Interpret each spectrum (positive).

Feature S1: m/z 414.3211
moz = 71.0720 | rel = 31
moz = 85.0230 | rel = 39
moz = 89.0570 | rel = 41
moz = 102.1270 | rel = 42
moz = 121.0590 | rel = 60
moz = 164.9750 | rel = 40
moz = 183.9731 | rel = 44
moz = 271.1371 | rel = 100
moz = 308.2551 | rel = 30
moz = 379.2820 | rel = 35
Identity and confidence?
Best ion formula, uncertain: C23H44NO5+. RT 16.0 min.

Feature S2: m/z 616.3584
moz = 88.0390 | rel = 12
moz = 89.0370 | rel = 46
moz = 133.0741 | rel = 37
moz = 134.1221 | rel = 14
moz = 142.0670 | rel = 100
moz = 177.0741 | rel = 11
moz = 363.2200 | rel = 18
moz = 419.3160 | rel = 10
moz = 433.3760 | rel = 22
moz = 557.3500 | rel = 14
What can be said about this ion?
The ion is C29H56NNaO9P+. Another ion of the same compound would help confirm this. RT 16.1 min.

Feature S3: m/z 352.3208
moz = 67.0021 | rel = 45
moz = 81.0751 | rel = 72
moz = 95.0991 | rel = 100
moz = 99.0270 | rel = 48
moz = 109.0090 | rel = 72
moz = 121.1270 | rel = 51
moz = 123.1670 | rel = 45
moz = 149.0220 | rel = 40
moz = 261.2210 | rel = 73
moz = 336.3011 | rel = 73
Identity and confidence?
Best ion formula, uncertain: C22H42NO2+. Some main peaks are unassigned, so the spectrum may be mixed. RT 16.1 min.

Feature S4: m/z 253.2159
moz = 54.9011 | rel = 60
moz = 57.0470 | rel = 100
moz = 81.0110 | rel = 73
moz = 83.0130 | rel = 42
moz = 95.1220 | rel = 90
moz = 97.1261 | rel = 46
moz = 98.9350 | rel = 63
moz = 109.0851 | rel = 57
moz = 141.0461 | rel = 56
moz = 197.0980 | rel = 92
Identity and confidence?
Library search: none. No formula scored well. RT 16.1 min.

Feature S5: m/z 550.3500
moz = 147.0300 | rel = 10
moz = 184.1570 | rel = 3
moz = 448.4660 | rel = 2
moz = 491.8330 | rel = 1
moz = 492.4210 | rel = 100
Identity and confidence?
The ion is C27H53NO8P+. This scan alone may not settle the call. Some main peaks are unassigned, so the spectrum may be mixed. RT 16.1 min.

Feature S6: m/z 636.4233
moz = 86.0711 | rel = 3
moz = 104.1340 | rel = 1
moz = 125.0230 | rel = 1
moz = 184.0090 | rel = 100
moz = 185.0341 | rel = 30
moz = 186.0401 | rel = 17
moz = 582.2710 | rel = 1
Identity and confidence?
Best ion formula, uncertain: C32H63NO9P+. This scan alone may not settle the call. RT 16.1 min.

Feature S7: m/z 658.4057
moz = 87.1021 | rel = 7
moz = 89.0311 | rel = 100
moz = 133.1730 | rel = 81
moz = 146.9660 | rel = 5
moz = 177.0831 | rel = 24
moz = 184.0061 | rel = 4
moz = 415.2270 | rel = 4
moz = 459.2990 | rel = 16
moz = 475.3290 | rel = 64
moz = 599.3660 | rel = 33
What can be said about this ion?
The ion is C32H62NNaO9P+. Another ion of the same compound would help confirm this. Some main peaks are unassigned, so the spectrum may be mixed. RT 16.1 min.

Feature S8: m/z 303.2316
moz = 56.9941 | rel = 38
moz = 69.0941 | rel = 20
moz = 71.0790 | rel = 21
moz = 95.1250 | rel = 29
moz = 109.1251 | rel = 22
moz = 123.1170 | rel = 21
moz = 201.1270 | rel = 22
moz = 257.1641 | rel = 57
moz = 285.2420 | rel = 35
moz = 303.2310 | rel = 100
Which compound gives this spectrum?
Best ion formula, uncertain: C20H31O2+. Some main peaks are unassigned, so the spectrum may be mixed. RT 16.1 min.

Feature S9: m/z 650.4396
moz = 121.0450 | rel = 7
moz = 168.9450 | rel = 6
moz = 184.0370 | rel = 100 | assignment = C4H11NO5P+
moz = 247.1700 | rel = 7
moz = 346.3500 | rel = 14
moz = 347.4300 | rel = 28
moz = 395.1690 | rel = 40
moz = 521.3070 | rel = 34
moz = 548.3530 | rel = 14
moz = 566.4000 | rel = 13
What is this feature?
Best ion formula, uncertain: C33H65NO9P+. RT 16.1 min.

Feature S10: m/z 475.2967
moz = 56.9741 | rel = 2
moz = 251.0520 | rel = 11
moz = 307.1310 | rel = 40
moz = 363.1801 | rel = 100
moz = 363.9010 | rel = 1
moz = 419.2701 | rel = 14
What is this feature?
The ion is C28H44O4P+. This scan alone may not settle the call. Some main peaks are unassigned, so the spectrum may be mixed. RT 16.1 min.

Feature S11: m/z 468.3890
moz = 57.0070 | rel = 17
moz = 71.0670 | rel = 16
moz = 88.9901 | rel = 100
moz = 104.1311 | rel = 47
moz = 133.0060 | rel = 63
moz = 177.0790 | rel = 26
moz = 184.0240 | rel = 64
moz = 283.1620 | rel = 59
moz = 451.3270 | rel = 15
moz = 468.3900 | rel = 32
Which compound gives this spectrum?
Best ion formula, uncertain: C24H54NO7+. This scan alone may not settle the call. Some main peaks are unassigned, so the spectrum may be mixed. RT 16.1 min.

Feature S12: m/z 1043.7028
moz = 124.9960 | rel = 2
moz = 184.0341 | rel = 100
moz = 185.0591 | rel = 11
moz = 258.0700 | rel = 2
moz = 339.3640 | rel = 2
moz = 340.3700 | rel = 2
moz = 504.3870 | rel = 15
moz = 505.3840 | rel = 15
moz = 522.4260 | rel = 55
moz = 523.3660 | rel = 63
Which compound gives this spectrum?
The ion is C52H105N2O14P2+. This scan alone may not settle the call. RT 16.1 min.

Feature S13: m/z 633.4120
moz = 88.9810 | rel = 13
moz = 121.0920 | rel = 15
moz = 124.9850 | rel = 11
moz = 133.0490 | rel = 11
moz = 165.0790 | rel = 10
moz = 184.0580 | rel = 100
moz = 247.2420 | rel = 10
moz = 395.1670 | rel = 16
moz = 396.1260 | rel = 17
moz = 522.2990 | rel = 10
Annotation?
Best ion formula, uncertain: C33H62O9P+. This scan alone may not settle the call. RT 16.1 min.

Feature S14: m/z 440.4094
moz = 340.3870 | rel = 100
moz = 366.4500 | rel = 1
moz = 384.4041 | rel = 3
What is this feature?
The ion is C27H54NO3+. This scan alone may not settle the call. RT 16.1 min.

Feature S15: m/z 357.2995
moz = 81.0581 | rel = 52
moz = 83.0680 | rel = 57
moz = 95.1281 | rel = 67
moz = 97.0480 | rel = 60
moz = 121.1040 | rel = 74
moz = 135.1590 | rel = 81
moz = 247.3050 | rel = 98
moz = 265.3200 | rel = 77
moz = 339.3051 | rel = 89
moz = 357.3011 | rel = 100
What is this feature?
Best ion formula, uncertain: C21H41O4+. This scan alone may not settle the call. Some main peaks are unassigned, so the spectrum may be mixed. RT 16.1 min.

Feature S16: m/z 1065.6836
moz = 86.0930 | rel = 11
moz = 104.1151 | rel = 100
moz = 146.9100 | rel = 7
moz = 183.9841 | rel = 10 | assignment = C4H3NNaO6+
moz = 339.3190 | rel = 6
moz = 340.2570 | rel = 4
moz = 485.2640 | rel = 95
moz = 486.2961 | rel = 84
moz = 544.3851 | rel = 29
moz = 545.4120 | rel = 31
What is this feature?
The ion is C52H104N2NaO14P2+. This scan alone may not settle the call. RT 16.1 min.

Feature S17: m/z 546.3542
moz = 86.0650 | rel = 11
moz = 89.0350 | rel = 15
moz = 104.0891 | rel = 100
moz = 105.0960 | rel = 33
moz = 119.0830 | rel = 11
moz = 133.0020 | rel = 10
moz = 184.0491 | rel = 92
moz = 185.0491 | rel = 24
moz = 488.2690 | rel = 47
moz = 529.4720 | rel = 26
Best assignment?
Best ion formula, uncertain: C28H53NO7P+. This scan alone may not settle the call. Some main peaks are unassigned, so the spectrum may be mixed. RT 16.1 min.

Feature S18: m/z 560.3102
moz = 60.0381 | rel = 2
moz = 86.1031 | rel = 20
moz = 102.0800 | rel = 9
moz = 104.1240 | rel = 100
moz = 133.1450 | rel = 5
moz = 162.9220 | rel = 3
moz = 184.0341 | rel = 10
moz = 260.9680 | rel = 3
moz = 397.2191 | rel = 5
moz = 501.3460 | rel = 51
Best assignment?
Best ion formula, uncertain: C26H52KNO7P+. This scan alone may not settle the call. Some main peaks are unassigned, so the spectrum may be mixed. RT 16.1 min.

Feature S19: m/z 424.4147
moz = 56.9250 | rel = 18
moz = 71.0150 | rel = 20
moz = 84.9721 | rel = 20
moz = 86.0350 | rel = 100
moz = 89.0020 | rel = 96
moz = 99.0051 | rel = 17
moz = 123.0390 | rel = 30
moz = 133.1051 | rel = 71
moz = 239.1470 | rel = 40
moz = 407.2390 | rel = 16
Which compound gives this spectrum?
The ion is C27H54NO2+. This scan alone may not settle the call. RT 16.1 min.

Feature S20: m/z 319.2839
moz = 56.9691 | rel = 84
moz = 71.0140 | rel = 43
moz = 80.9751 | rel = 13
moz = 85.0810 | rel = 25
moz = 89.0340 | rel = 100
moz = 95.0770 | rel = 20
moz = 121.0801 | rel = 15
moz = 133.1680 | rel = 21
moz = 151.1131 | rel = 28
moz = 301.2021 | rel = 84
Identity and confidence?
The ion is C18H39O4+. This scan alone may not settle the call. Some main peaks are unassigned, so the spectrum may be mixed. RT 16.2 min.

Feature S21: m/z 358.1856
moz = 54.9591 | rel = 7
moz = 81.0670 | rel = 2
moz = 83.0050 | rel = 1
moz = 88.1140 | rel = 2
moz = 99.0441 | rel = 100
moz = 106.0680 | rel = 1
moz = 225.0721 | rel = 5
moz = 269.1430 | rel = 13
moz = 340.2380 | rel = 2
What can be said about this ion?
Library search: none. Ranked ion formulas (unconfirmed): C17H28NO7+ (score 0.23, explains 40%). RT 16.2 min.

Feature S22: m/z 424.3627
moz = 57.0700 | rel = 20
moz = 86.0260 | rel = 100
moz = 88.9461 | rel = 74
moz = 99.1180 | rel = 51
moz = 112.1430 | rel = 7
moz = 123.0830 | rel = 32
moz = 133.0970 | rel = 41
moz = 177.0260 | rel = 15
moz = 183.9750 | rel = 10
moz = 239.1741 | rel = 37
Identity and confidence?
Best ion formula, uncertain: C22H50NO6+. This scan alone may not settle the call. RT 16.2 min.

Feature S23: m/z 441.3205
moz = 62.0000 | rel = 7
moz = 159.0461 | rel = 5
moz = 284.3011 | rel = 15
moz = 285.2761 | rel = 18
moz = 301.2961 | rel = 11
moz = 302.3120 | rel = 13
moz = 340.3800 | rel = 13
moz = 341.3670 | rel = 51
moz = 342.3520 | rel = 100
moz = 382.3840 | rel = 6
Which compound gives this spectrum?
Best ion formula, uncertain: C25H45O6+. This scan alone may not settle the call. Some main peaks are unassigned, so the spectrum may be mixed. RT 16.2 min.

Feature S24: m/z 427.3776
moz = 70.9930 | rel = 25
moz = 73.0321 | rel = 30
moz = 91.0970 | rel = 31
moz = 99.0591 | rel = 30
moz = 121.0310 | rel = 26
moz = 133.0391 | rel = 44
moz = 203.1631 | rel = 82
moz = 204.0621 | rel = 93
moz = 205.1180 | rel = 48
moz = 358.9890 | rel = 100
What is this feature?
The ion is C26H51O4+. This scan alone may not settle the call. Some main peaks are unassigned, so the spectrum may be mixed. RT 16.2 min.

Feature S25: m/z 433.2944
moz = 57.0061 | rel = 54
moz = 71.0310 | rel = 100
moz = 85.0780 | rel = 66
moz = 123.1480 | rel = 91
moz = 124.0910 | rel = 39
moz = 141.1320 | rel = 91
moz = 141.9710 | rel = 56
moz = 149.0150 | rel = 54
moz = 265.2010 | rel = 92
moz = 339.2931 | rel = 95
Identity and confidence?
Best ion formula, uncertain: C26H41O5+. Some main peaks are unassigned, so the spectrum may be mixed. RT 16.2 min.

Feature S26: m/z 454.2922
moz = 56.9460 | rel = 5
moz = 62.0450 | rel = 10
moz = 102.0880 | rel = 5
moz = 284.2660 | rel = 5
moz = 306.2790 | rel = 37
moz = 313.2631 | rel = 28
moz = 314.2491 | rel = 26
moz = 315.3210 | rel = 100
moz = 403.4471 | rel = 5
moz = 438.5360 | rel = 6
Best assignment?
The ion is C21H45NO7P+. This scan alone may not settle the call. Some main peaks are unassigned, so the spectrum may be mixed. RT 16.2 min.

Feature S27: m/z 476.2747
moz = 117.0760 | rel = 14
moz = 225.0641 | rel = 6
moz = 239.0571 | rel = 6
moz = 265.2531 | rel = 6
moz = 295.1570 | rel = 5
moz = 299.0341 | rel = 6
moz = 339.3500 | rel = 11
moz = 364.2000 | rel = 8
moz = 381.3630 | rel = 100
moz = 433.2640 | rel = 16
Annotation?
The ion is C21H44NNaO7P+. Another ion of the same compound would help confirm this. Some main peaks are unassigned, so the spectrum may be mixed. RT 16.2 min.

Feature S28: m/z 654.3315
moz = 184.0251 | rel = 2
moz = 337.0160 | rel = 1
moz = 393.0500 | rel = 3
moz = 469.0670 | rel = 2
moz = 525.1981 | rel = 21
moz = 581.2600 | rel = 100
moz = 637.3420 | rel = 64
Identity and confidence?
Best ion formula, uncertain: C33H54NO8P2+. This scan alone may not settle the call. Some main peaks are unassigned, so the spectrum may be mixed. RT 16.2 min.

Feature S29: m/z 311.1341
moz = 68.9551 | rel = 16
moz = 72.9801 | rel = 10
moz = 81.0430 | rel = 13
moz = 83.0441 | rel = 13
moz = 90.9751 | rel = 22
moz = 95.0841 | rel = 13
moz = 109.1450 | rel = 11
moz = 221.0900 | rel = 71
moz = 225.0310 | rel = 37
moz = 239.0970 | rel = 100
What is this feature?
Reads as siloxane background ion. This scan alone may not settle the call. RT 16.2 min.

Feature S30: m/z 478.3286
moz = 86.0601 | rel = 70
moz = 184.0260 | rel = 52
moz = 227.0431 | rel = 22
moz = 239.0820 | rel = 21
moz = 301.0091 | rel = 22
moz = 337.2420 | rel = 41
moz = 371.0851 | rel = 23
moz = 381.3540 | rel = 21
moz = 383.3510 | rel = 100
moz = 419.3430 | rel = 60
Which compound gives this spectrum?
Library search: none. No formula scored well. RT 16.2 min.

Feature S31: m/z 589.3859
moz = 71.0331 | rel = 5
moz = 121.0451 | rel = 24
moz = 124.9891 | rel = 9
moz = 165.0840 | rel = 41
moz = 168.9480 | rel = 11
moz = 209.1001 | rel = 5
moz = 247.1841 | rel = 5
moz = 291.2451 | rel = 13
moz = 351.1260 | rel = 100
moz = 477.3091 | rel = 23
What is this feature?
Best ion formula, uncertain: C31H58O8P+. This scan alone may not settle the call. Some main peaks are unassigned, so the spectrum may be mixed. RT 16.2 min.

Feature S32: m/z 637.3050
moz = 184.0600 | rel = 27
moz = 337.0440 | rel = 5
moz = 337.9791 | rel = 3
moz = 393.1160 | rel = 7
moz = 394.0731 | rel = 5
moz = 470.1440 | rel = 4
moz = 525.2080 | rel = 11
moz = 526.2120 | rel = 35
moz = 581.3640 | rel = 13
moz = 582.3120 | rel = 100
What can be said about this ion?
Best ion formula, uncertain: C33H51O8P2+. Another ion of the same compound would help confirm this. Some main peaks are unassigned, so the spectrum may be mixed. RT 16.2 min.

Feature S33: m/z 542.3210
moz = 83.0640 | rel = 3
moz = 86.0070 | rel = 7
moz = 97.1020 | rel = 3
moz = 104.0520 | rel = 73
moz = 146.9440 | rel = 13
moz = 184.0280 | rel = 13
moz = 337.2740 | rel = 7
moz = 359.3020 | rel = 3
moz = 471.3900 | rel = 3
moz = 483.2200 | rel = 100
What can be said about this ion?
The ion is C26H50NNaO7P+. Another ion of the same compound would help confirm this. Some main peaks are unassigned, so the spectrum may be mixed. RT 16.2 min.

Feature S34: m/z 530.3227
moz = 60.0591 | rel = 2
moz = 119.1360 | rel = 9
moz = 184.0591 | rel = 100 | assignment = C8H10NO4+
moz = 185.0380 | rel = 45
moz = 186.0670 | rel = 31
moz = 347.3850 | rel = 2
moz = 348.3881 | rel = 3
moz = 390.3940 | rel = 4
moz = 454.3780 | rel = 2
moz = 513.4360 | rel = 32
Which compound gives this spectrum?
Best ion formula, uncertain: C27H49NO7P+. Class: Glycerophospholipids. This scan alone may not settle the call. RT 16.2 min.

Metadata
Organism: Homo sapiens
Acquired on: Orbitrap Eclipse
Material: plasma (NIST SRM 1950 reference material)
Method: MS/MS in quadrupole linear ion trap
Project: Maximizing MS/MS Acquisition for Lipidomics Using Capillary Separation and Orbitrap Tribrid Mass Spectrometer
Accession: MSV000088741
